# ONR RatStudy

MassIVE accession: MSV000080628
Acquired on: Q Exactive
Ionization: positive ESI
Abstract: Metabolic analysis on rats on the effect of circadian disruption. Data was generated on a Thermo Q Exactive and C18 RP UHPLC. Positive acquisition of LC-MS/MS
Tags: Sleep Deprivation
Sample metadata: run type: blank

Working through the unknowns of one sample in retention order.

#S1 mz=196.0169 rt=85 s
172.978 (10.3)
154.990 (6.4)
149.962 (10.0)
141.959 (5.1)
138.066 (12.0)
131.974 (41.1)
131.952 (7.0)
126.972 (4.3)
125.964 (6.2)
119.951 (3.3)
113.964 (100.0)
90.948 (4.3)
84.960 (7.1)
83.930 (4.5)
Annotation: Likely inorganic or metal-containing ion. Estimated probability 0.80.

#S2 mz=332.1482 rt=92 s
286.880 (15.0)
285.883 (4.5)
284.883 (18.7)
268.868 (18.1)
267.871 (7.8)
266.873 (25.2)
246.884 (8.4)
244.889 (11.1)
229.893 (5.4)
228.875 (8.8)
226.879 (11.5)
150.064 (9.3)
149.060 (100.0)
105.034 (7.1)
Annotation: [M+NH4]+ of C18H18O5; best candidate, uncertain: Diethylene glycol dibenzoate, O=C(OCCOCCOC(=O)c1ccccc1)c1ccccc1. The call may need more than this one scan. Estimated probability 0.54.
Candidates for C18H18O5 [M+NH4]+, with the chance of each: 0.54 Diethylene glycol dibenzoate, O=C(OCCOCCOC(=O)c1ccccc1)c1ccccc1; 0.46 none of these
Assigned peaks: 149.060 C9H9O2+; 105.034 C7H5O+

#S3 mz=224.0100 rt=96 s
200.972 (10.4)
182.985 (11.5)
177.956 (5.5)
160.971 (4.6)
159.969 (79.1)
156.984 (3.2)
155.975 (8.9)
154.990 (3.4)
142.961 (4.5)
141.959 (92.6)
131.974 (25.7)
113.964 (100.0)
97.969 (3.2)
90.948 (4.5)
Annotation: Likely inorganic or metal-containing ion. Estimated probability 0.80.

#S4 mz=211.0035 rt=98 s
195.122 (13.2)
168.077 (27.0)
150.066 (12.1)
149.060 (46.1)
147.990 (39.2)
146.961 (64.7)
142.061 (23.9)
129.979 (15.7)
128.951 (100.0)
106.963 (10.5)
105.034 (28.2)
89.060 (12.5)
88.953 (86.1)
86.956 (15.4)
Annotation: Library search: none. No confident formula.

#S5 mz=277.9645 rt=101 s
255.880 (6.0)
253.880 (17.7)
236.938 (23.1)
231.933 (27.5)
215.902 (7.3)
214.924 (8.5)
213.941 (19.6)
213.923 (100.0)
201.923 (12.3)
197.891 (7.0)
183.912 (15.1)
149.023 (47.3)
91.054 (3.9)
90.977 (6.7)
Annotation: Likely inorganic or metal-containing ion. Estimated probability 0.80.

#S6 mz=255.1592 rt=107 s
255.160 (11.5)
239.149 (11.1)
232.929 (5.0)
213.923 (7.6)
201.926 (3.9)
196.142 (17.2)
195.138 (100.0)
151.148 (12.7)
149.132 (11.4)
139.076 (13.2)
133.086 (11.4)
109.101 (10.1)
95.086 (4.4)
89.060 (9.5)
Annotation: Likely formula C14H22O4 ([M+H]+, ion C14H23O4+). Estimated probability 0.86.
Assigned peaks: 255.160 C14H23O4+ precursor; 195.138 C12H19O2+; 151.148 C11H19+; 149.132 C11H17+; 139.076 C8H11O2+; 109.101 C8H13+; 95.086 C7H11+

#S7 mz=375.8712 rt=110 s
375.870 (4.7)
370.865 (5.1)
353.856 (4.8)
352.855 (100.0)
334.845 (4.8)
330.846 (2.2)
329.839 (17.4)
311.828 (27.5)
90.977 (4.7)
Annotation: Likely inorganic or metal-containing ion. Estimated probability 0.80.

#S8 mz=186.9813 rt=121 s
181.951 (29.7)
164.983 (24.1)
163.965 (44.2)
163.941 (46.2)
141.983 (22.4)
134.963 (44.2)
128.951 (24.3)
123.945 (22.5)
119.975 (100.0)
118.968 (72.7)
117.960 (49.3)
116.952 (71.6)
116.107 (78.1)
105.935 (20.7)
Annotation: Likely inorganic or metal-containing ion. Estimated probability 0.80.

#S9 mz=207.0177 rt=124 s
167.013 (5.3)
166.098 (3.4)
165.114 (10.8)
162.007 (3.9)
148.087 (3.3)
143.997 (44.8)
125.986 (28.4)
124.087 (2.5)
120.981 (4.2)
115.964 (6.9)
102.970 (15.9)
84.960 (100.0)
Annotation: Likely inorganic or metal-containing ion. Estimated probability 0.80.

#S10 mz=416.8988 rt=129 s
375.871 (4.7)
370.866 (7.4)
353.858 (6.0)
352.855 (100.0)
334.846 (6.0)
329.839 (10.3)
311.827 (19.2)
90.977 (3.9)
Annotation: Likely inorganic or metal-containing ion. Estimated probability 0.80.

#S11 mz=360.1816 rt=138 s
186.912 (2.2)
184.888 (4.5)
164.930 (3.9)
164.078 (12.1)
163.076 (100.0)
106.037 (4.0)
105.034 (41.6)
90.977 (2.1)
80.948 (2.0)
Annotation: Likely Di(propylene glycol) dibenzoate, CC(COCC(C)OC(=O)c1ccccc1)OC(=O)c1ccccc1 or a close isomer (C20H22O5, [M+NH4]+). Likely class: Benzene and substituted derivatives. Estimated probability 0.83.
Candidates for C20H22O5 [M+NH4]+, with the chance of each: 0.31 Di(propylene glycol) dibenzoate, CC(COCC(C)OC(=O)c1ccccc1)OC(=O)c1ccccc1; 0.14 2-(2-benzoyloxypropoxy)propyl benzoate, CC(COC(=O)c1ccccc1)OCC(C)OC(=O)c1ccccc1; 0.06 2-(1-benzoyloxypropan-2-yloxy)propyl benzoate, CC(COC(=O)c1ccccc1)OC(C)COC(=O)c1ccccc1; 0.04 3-(3-benzoyloxypropoxy)propyl benzoate, O=C(OCCCOCCCOC(=O)c1ccccc1)c1ccccc1; 0.45 none of these
Assigned peaks: 163.076 C10H11O2+; 105.034 C7H5O+

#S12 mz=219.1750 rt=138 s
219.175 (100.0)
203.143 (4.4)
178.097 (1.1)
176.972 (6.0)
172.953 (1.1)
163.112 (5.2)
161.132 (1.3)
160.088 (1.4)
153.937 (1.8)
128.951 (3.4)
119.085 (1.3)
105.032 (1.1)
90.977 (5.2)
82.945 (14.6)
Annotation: Composition C15H23O+; not identified further.

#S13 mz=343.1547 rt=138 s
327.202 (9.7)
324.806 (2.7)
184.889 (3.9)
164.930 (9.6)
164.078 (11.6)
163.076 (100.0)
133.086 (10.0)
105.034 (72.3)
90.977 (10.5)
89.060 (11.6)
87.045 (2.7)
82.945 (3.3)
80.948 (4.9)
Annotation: Likely Di(propylene glycol) dibenzoate, CC(COCC(C)OC(=O)c1ccccc1)OC(=O)c1ccccc1 or a close isomer (C20H22O5, [M+H]+). Likely class: Benzene and substituted derivatives. Estimated probability 0.81.
Candidates for C20H22O5 [M+H]+, with the chance of each: 0.29 Di(propylene glycol) dibenzoate, CC(COCC(C)OC(=O)c1ccccc1)OC(=O)c1ccccc1; 0.11 2-(2-benzoyloxypropoxy)propyl benzoate, CC(COC(=O)c1ccccc1)OCC(C)OC(=O)c1ccccc1; 0.10 3-(3-benzoyloxypropoxy)propyl benzoate, O=C(OCCCOCCCOC(=O)c1ccccc1)c1ccccc1; 0.09 2-(1-benzoyloxypropan-2-yloxy)propyl benzoate, CC(COC(=O)c1ccccc1)OC(C)COC(=O)c1ccccc1; 0.41 none of these
Assigned peaks: 163.076 C10H11O2+; 105.034 C7H5O+

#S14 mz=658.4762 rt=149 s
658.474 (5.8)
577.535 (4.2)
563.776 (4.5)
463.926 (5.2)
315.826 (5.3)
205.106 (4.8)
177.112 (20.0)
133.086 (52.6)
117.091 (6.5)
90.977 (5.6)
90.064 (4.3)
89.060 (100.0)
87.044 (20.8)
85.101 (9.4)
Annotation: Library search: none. No confident formula.

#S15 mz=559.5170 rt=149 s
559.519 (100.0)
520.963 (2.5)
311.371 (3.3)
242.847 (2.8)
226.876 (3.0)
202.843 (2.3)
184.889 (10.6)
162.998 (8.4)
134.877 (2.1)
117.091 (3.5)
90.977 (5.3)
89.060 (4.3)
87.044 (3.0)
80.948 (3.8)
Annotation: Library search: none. No confident formula.

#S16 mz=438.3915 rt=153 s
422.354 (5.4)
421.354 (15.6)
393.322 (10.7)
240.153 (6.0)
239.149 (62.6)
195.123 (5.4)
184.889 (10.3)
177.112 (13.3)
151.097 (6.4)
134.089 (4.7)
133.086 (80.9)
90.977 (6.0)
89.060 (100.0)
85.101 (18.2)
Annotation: Best ion formula, uncertain: C27H52NO3+. The call may need more than this one scan. Estimated probability 0.61.
Assigned peaks: 85.101 C6H13+

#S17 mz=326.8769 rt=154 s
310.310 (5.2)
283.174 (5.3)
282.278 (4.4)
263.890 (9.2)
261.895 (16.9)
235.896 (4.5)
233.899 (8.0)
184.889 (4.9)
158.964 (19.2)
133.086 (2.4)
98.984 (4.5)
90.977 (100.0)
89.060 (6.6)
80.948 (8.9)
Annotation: Likely inorganic or metal-containing ion. Estimated probability 0.80.

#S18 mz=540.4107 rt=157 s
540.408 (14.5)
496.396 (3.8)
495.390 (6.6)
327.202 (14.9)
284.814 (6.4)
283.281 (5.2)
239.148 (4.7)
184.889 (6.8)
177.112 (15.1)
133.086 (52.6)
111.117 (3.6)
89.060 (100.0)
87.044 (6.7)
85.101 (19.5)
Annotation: Best ion formula, uncertain: C27H58NO9+. Estimated probability 0.53.
Assigned peaks: 540.408 C27H58NO9+ precursor; 495.390 C26H55O8+; 327.202 C14H31O8+; 239.148 C10H23O6+; 177.112 C8H17O4+; 133.086 C6H13O3+; 89.060 C4H9O2+; 87.044 C4H7O2+; 85.101 C6H13+

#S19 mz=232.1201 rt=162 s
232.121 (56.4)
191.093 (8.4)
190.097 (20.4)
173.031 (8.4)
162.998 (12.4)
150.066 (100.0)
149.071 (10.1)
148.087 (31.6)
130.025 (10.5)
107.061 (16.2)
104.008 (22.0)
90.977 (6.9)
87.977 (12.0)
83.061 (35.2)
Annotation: Best ion formula, uncertain: C11H14N5O+. The call may need more than this one scan. Estimated probability 0.70.
Assigned peaks: 232.121 C11H14N5O+ precursor; 191.093 C9H11N4O+; 190.097 C10H12N3O+; 150.066 C7H8N3O+; 149.071 C8H9N2O+; 148.087 C8H10N3+; 107.061 C6H7N2+; 83.061 C4H7N2+

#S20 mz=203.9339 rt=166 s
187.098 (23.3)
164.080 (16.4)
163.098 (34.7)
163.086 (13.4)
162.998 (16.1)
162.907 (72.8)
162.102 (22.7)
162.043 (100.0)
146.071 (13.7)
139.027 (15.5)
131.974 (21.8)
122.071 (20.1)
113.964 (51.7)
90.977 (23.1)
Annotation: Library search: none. No confident formula.

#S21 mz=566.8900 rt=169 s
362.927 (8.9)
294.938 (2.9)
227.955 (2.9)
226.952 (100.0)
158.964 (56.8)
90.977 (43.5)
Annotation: Likely inorganic or metal-containing ion. Estimated probability 0.80.

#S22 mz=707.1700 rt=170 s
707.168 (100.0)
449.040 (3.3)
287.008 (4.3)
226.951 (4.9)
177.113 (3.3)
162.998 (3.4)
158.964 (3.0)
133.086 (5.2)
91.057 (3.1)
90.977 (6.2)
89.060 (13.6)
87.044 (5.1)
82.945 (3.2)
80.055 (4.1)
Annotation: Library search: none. No confident formula.

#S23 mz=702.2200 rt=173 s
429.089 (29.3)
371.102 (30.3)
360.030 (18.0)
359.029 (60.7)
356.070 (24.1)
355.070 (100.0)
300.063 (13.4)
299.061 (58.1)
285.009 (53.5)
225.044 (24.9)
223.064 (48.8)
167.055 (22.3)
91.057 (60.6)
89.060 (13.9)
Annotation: Likely siloxane background ion. Estimated probability 0.95.

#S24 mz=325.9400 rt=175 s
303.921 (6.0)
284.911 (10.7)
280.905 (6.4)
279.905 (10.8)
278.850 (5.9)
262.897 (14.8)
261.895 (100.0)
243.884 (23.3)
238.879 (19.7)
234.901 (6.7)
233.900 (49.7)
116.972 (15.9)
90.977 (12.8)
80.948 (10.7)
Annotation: Likely inorganic or metal-containing ion. Estimated probability 0.80.

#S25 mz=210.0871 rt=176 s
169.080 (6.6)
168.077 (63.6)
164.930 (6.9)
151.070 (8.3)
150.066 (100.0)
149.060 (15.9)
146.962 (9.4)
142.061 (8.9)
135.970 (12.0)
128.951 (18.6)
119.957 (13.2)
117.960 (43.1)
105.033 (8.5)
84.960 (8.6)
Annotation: Best ion formula, uncertain: C9H12N3O3+. Estimated probability 0.81.
Assigned peaks: 168.077 C7H10N3O2+; 150.066 C7H8N3O+; 142.061 C5H8N3O2+; 105.033 C7H5O+

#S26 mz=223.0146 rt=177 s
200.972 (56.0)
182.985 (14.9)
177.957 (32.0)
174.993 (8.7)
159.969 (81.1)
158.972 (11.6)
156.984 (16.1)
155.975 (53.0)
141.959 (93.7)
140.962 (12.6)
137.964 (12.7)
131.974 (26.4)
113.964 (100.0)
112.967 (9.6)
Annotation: Likely inorganic or metal-containing ion. Estimated probability 0.80.

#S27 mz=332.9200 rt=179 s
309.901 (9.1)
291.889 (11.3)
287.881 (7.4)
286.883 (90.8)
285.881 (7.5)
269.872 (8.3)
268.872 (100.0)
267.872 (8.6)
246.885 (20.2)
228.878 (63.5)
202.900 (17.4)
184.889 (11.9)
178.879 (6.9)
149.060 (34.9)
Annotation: Likely inorganic or metal-containing ion. Estimated probability 0.80.

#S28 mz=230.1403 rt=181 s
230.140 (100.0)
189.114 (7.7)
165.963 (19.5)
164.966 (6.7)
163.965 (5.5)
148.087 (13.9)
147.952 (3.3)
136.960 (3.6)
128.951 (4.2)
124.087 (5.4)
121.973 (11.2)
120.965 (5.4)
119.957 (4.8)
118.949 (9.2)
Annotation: Composition C12H16N5+; not identified further. A better scan would help confirm this.

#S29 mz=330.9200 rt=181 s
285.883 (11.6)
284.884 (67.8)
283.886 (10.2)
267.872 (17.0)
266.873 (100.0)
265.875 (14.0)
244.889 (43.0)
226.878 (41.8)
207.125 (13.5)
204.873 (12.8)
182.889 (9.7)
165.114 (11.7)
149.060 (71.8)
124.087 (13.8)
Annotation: Likely inorganic or metal-containing ion. Estimated probability 0.80.
